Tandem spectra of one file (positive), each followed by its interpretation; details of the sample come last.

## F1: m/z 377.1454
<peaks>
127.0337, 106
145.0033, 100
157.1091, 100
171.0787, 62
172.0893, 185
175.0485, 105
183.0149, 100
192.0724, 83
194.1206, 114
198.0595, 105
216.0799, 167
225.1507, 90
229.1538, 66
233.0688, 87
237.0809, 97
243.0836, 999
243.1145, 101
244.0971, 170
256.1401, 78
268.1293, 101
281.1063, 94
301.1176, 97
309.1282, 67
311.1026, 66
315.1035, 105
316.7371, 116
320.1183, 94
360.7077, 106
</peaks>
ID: Likely Riboflavin, Cc1cc2nc3c(=O)[nH]c(=O)nc-3n(CC(O)C(O)C(O)CO)c2cc1C (C17H20N4O6, [M+H]+). Estimated probability 0.77. Retention 2.7 min.
Possible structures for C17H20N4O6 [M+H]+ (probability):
  Riboflavin, Cc1cc2nc3c(=O)[nH]c(=O)nc-3n(CC(O)C(O)C(O)CO)c2cc1C 0.77
  Cc1cc2nc3[nH]c(=O)n(CC(O)C(O)C(O)CO)c(=O)c3nc2cc1C 0.09
  Cc1ccc2c(nc3c(=O)[nH]c(=O)nc-3n2CC(O)C(O)C(O)CO)c1C 0.04
  none of these 0.10
Peak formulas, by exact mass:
  157.1091 = C6H13N4O+
  183.0149 = C5H3N4O4+ loss of C12H18O2
  216.0799 = C16H10N+ loss of CH11N3O6
  243.1145 = C14H15N2O2+ loss of C3H6N2O4
  244.0971 = C14H14NO3+ loss of C3H7N3O3
  268.1293 = C12H18N3O4+ loss of C5H3NO2
  301.1176 = C16H17N2O4+ loss of CH4N2O2

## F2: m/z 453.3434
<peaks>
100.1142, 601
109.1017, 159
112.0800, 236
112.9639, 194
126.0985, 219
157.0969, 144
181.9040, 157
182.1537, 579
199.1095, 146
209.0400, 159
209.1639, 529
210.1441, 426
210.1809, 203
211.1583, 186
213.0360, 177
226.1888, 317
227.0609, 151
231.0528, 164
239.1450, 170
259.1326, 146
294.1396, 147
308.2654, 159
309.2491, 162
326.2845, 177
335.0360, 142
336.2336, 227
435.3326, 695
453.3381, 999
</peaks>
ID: Precursor loses H2O to 435.3326. Small ions: 109.1017 C8H13+. Retention 3.2 min.

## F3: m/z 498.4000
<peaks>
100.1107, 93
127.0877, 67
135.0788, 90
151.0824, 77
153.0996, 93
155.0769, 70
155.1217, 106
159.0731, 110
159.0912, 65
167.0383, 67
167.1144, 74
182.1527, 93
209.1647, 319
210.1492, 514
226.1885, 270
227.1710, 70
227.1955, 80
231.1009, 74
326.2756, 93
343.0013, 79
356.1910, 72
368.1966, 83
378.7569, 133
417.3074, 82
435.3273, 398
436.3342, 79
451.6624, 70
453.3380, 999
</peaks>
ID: Tentative composition C25H56NO8+. This spectrum alone may not be enough to confirm it. Retention 3.2 min.

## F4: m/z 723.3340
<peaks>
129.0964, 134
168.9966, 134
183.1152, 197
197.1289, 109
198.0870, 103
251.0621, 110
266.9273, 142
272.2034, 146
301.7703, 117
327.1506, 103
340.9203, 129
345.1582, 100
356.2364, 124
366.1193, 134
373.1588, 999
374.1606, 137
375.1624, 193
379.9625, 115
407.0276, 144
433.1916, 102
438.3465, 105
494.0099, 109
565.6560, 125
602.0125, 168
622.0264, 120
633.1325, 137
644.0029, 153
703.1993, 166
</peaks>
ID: Tentative composition C38H52NaO12+. Retention 3.6 min.

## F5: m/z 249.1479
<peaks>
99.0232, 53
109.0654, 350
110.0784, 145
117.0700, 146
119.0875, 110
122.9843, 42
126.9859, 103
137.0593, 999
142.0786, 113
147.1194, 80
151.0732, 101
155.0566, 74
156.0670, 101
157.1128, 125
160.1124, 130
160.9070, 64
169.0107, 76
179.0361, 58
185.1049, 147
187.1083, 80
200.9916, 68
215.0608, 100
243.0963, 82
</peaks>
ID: Likely formula C15H20O3 ([M+H]+, ion C15H21O3+). Estimated probability 0.72. Retention 4.3 min.
Peak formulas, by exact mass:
  109.0654 = C7H9O+ loss of C8H12O2
  117.0700 = C9H9+ loss of C6H12O3
  137.0593 = C8H9O2+ loss of C7H12O

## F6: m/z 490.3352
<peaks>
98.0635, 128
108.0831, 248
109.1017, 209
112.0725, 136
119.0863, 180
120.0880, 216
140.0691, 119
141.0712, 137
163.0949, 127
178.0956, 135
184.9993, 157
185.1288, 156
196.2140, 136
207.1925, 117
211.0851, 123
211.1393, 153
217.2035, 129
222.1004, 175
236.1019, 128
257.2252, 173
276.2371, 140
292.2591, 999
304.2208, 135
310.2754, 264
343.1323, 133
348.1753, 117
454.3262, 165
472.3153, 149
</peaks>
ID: Precursor loses C6H12O6 to 310.2754. Small ions: 141.0712 C11H9+, 119.0863 C9H11+, 109.1017 C8H13+. Retention 4.7 min.

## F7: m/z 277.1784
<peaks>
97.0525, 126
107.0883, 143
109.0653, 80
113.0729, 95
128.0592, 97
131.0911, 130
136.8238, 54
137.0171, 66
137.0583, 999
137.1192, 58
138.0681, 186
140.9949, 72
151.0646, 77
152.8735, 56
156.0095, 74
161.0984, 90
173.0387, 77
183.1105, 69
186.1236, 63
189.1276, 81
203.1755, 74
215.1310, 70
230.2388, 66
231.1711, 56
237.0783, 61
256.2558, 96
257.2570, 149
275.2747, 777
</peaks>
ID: Tentative composition C17H25O3+. Some main peaks are unassigned, so the spectrum may be mixed. Retention 4.9 min.

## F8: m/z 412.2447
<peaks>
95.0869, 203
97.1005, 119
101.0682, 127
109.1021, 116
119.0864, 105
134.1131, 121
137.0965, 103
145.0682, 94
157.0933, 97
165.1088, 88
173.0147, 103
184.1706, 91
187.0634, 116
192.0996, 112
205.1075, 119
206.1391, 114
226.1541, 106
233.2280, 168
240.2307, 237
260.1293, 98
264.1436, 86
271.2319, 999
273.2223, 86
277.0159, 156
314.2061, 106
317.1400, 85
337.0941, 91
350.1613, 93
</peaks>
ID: Tentative composition C18H39NO7P+. Retention 5.1 min.

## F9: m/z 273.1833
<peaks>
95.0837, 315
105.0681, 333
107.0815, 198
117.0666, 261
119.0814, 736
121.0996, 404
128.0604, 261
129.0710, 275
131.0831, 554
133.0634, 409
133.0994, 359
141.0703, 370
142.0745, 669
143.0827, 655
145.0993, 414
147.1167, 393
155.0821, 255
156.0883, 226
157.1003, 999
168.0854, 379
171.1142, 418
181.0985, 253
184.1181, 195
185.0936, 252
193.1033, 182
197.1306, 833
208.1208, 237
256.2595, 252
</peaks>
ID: Tentative composition C18H25O2+. A better scan would help confirm this. Some main peaks are unassigned, so the spectrum may be mixed. Retention 5.2 min.

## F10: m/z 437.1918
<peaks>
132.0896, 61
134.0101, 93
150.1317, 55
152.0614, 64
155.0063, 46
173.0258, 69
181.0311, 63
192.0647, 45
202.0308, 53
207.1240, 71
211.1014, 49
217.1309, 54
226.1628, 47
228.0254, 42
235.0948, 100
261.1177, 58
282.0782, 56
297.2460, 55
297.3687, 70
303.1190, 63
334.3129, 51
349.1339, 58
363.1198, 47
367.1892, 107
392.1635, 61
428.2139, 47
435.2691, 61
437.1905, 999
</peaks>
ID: Tentative composition C24H30NaO6+. Another ion of the same compound would help confirm this. Retention 5.4 min.

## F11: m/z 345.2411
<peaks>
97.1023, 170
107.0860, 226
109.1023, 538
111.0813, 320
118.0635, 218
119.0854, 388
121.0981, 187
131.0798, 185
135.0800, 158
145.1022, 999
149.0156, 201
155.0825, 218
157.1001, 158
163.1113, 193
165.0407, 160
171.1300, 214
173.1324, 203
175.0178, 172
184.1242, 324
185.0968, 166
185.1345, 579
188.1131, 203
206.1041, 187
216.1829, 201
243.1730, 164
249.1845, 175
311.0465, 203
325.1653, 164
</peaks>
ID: Tentative composition C22H33O3+. Retention 5.6 min.

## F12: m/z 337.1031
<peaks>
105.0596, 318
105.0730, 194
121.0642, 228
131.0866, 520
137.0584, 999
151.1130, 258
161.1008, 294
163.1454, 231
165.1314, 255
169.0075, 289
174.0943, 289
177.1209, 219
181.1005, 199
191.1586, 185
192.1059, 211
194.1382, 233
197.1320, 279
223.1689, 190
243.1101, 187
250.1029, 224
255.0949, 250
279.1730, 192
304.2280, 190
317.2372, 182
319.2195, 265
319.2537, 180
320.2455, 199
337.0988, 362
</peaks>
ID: Tentative composition C18H18NaO5+. Another ion of the same compound would help confirm this. Retention 5.6 min.

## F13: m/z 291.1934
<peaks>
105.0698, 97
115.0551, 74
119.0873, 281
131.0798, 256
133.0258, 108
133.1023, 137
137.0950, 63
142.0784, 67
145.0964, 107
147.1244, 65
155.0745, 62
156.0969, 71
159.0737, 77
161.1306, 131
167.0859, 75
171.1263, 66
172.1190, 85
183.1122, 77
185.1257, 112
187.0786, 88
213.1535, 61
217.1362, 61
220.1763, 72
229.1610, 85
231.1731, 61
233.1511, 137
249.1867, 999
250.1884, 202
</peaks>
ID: Small ions: 147.1244 C5H15N4O+, 105.0698 C8H9+. Retention 5.9 min.

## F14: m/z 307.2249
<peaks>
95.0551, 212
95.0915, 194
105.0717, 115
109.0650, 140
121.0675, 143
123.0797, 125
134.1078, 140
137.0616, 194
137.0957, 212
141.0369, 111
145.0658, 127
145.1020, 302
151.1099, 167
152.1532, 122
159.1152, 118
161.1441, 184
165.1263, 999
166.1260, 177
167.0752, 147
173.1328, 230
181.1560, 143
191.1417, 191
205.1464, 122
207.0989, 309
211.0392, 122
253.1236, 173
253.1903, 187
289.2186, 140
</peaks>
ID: Tentative composition C19H31O3+. Some main peaks are unassigned, so the spectrum may be mixed. Retention 5.9 min.

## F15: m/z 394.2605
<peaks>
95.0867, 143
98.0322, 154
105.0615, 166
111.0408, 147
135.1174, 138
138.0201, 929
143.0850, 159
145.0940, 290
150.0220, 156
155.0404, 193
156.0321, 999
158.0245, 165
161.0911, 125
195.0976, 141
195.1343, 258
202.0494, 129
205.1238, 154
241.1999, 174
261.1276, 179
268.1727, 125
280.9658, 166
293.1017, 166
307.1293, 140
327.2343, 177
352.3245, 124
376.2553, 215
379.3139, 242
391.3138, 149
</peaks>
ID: Tentative composition C22H36NO5+. Some main peaks are unassigned, so the spectrum may be mixed. Retention 5.9 min.

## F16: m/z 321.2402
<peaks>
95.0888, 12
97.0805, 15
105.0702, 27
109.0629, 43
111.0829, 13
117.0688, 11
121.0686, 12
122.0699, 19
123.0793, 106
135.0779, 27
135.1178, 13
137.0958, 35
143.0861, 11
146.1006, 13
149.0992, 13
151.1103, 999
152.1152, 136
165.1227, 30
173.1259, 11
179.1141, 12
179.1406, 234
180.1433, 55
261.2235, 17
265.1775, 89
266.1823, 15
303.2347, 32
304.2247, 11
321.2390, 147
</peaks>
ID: Tentative composition C20H33O3+. A better scan would help confirm this. Retention 6.1 min.

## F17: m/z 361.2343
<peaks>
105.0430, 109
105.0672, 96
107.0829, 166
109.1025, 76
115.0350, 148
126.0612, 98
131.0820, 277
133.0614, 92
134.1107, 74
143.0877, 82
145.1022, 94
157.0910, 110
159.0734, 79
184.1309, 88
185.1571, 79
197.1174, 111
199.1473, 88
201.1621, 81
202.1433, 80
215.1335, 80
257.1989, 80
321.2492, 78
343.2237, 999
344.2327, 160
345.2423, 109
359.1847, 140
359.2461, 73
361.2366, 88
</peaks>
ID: Tentative composition C20H34NaO4+. Estimated probability 0.61. Retention 6.2 min.
Peak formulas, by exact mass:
  109.1025 = C8H13+
  133.0614 = C7H10NaO+
  145.1022 = C11H13+
  197.1174 = C11H17O3+ loss of C9H17NaO
  343.2237 = C20H32NaO3+ loss of H2O
  361.2366 = C20H34NaO4+ precursor

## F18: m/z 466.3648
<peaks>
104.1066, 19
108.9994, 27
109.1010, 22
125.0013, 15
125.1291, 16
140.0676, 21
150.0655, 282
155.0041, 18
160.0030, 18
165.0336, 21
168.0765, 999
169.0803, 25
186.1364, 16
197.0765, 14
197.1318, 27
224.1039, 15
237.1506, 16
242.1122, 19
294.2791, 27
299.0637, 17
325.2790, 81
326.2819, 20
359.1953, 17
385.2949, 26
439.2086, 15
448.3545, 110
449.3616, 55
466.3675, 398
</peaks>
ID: Precursor loses H2O to 448.3545. Candidate ion formulas, none certain: C26H48N3O4+ (score 0.50, explains 84%). Retention 6.2 min.

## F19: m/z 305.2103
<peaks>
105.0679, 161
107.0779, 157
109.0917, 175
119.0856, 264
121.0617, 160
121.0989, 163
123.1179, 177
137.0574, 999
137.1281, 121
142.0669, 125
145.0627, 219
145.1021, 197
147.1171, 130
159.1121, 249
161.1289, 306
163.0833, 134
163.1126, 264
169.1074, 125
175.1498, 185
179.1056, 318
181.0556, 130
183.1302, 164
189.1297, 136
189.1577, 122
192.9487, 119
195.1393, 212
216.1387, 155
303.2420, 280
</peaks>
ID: Tentative composition C19H29O3+. Some main peaks are unassigned, so the spectrum may be mixed. Retention 6.2 min.

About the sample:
Source: Oculina patagonica
MS platform: maXis
Material: coral tissue
Treatment: coral with the two vibrios in separate membranes
Setting: 28 °C
Method: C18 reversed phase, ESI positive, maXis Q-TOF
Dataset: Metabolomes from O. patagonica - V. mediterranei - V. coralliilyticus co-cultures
Keywords: Coral, vibrio, Coral bleaching
